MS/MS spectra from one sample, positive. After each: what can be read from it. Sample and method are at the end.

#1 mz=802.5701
120.9660 7
124.9997 2
145.9977 2
164.0082 13 C2H8NNaO4P+
184.0731 100
185.0768 13
186.0775 3
335.3305 4 C23H43O+
463.2216 7 C23H37NaO6P+
639.5706 2
661.5521 15 C43H74NaO3+
759.5288 19 C43H77NaO7P+ (C2H5N lost)
802.5675 2 precursor
-> Best ion formula, uncertain: C45H82NNaO7P+. This ion alone may not settle the call. Eluted at 61.0 min.

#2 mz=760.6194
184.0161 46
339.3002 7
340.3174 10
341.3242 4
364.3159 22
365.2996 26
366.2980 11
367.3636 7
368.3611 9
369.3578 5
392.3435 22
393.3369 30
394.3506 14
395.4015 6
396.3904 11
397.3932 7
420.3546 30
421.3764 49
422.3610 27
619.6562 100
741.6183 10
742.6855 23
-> Best ion formula, uncertain: C43H87NO7P+. This scan alone may not settle the call. Eluted at 63.0 min.

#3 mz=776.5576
120.9660 11
145.9978 4
164.0083 34
184.0732 100 C5H15NO4P+
185.0770 2
307.2993 7 C21H39O+
385.2733 11 C25H37O3+
392.2924 2
414.2744 3
465.2372 10
613.5554 11 C41H73O3+
635.5364 19
653.5471 3
733.5137 65 C43H74O7P+ (C2H5N lost)
734.5168 6
776.5502 19 precursor
-> Best ion formula, uncertain: C45H79NO7P+. This scan alone may not settle the call. Eluted at 59.2 min.

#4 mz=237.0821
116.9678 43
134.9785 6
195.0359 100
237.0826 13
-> Probably not a sample metabolite as such: calcium adduct ion, CaC8H21O3S+. Eluted at 60.0 min.

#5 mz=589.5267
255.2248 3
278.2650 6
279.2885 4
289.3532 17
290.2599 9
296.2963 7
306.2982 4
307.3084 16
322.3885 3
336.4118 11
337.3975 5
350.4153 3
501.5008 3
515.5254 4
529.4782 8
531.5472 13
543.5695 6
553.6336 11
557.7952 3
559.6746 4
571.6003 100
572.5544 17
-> Best ion formula, uncertain: C37H69N2O3+. This ion alone may not settle the call. Eluted at 62.3 min.

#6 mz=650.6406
95.0852 10 C7H11+
97.1009 6 C7H13+
109.1010 6 C8H13+
111.1166 3
123.1168 4
135.1168 2
254.2841 7 C17H36N+
266.2840 48 C18H36N+
284.2945 76 C18H38NO+
302.3050 6 C18H40NO2+
312.3261 3
349.3461 2
366.3733 4
614.6225 13 C42H80NO+ (2 H2O lost)
632.6328 100 C42H82NO2+ (H2O lost)
650.6422 12 precursor
-> A weak lead: Cer 42:1;O2, C42H83NO3, [M+H]+. Eluted at 62.1 min.

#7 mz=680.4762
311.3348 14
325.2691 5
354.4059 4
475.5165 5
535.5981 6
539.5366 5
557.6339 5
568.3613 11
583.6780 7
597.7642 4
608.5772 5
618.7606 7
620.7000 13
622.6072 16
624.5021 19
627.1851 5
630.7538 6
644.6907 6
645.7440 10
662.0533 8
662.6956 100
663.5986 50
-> Best ion formula, uncertain: C42H67NO4P+. This ion alone may not settle the call. Eluted at 59.8 min.

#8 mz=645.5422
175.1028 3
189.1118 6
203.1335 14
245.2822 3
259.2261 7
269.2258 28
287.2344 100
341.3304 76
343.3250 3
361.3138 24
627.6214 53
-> Best ion formula, uncertain: C41H73O5+. Eluted at 61.7 min.

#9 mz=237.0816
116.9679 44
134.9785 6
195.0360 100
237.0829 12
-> Probably not a sample metabolite as such: calcium adduct ion, CaC8H21O3S+. Eluted at 61.1 min.

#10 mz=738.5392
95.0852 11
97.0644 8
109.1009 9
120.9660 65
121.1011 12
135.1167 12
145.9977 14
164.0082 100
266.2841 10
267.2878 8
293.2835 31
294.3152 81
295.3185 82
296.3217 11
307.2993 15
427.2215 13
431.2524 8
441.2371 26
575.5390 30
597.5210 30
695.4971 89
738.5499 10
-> Mass differences fit C2H8NO4P to 597.5210. By mass alone: 135.1167 C10H15+, 121.1011 C9H13+, 109.1009 C8H13+, 95.0852 C7H11+. No formula scored well. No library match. Eluted at 59.3 min.

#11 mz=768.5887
95.0852 7 C7H11+
97.1009 4 C7H13+
109.1010 4 C8H13+
120.9660 10
146.9818 57
164.0083 19
184.0732 100 C5H15NO4P+
307.2992 11 C21H39O+
337.2733 8 C21H37O3+
341.3046 8 C21H41O3+
363.2887 8 C23H39O3+
379.3202 39 C24H43O3+
390.2767 6 C20H41NO4P+
563.5389 34 C37H71O3+
585.5230 17 C39H69O3+
605.5500 18 C39H73O4+
627.5306 28
670.4740 9
709.5131 76 C41H74O7P+ (C3H9N lost)
710.5173 10
725.5094 4
768.5906 13 precursor
-> A weak lead: PC 36:2, C44H84NO8P, [M+H-H2O]+. This scan alone may not settle the call. Eluted at 60.0 min.

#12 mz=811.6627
146.9818 14 C2H5NaO4P+
184.0732 6
207.9980 2
606.6178 3
628.5998 61
752.5916 100 C42H84NNaO6P+ (C3H9N lost)
753.6048 3
811.6677 24 precursor
-> Probably SM 40:0;O2, C45H93N2O6P, as [M+Na]+. Eluted at 61.9 min.

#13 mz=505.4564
95.0853 8 C7H11+
97.1008 6 C7H13+
109.1010 10 C8H13+
111.1165 4 C8H15+
121.0999 4
123.1159 6 C9H15+
137.1334 4
139.0252 3
142.9731 3
153.0822 3
262.7653 4
425.2974 4
505.4577 100 precursor
-> Best ion formula, uncertain: C31H62NaO3+. This ion alone may not settle the call. Eluted at 62.7 min.

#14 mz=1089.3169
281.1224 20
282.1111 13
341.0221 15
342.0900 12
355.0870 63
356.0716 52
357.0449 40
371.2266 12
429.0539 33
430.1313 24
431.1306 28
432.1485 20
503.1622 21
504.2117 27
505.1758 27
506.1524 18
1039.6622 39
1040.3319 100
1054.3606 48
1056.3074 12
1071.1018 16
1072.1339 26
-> Best ion formula, uncertain: C54H57O24+. Eluted at 62.4 min.

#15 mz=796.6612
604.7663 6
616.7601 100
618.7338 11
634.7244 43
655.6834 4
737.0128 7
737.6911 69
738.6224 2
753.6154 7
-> The ion is C47H90NO8+. This scan alone may not settle the call. Some main peaks are unassigned, so the spectrum may be mixed. Eluted at 61.7 min.

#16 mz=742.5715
184.0240 2
339.3303 22
353.3429 16
376.3274 7
378.3281 3
390.3257 67
404.3396 100
406.3474 7 C29H44N+
418.3554 10
601.6039 6
682.6339 2
683.5892 14
724.6536 21
-> A weak lead: PC 34:1, C42H82NO8P, [M+H-H2O]+. This scan alone may not settle the call. Eluted at 59.2 min.

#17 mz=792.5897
91.0539 8 C7H7+
93.0696 9 C7H9+
95.0853 10 C7H11+
105.0696 7 C8H9+
107.0853 7 C8H11+
109.1010 6 C8H13+
119.0854 9 C9H11+
121.1011 8 C9H13+
131.0855 6 C10H11+
133.1012 7 C10H13+
135.1167 5 C10H15+
146.9817 5
147.1169 5 C11H15+
184.0732 78 C5H15NO4P+
185.0768 9
186.0777 7
308.3309 17 C21H42N+
361.2735 12 C23H37O3+
387.2892 100 C25H39O3+
406.3080 23 C21H45NO4P+
432.3232 6 C23H47NO4P+
607.5569 10
-> Best ion formula, uncertain: C46H83NO7P+. Likely class: Glycerophospholipids. Eluted at 59.9 min.

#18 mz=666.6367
95.0852 5 C7H11+
97.1010 2
109.1010 4
123.1167 2
254.2843 4
266.2840 27 C18H36N+
284.2945 38 C18H38NO+
382.3681 2
630.6173 12 C42H80NO2+ (2 H2O lost)
648.6279 100 C42H82NO3+ (H2O lost)
-> A weak lead: Cer 42:1;O3, C42H83NO4, [M+H]+. Eluted at 61.4 min.

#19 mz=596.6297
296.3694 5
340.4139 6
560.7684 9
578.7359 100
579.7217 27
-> Reads as inorganic or metal-containing ion. Eluted at 59.7 min.

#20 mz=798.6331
146.9819 4
184.0732 100 C5H15NO4P+
592.5742 4
593.5779 3
738.5492 12
739.5521 11
798.6310 7 precursor
-> A weak lead: PC O-38:3, C46H88NO7P, [M+H]+. This scan alone may not settle the call. Eluted at 61.4 min.

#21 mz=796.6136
146.9817 60 C2H5NaO4P+
184.0731 45
591.5704 50
592.5740 9
613.5523 25
614.5558 5
737.5452 100 C41H79NaO7P+ (C3H9N lost)
738.5486 22
796.6179 12 precursor
-> Best ion formula, uncertain: C44H88NNaO7P+. Likely class: Glycerophospholipids. Eluted at 60.6 min.

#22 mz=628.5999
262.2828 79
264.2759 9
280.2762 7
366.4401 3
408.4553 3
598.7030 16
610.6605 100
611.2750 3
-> The ion is C42H78NO2+. This scan alone may not settle the call. Some main peaks are unassigned, so the spectrum may be mixed. Eluted at 62.2 min.

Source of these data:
Sample origin: Homo sapiens
MS platform: LTQ Orbitrap Velos
Preparation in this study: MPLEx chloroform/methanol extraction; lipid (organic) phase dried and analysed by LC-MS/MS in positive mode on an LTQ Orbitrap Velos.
Method: lipidomics, positive mode
Time: 18 hours
Material: Calu-3 2B4 cells
Treatment: MERS-CoV delta16 mutant infection
Dataset: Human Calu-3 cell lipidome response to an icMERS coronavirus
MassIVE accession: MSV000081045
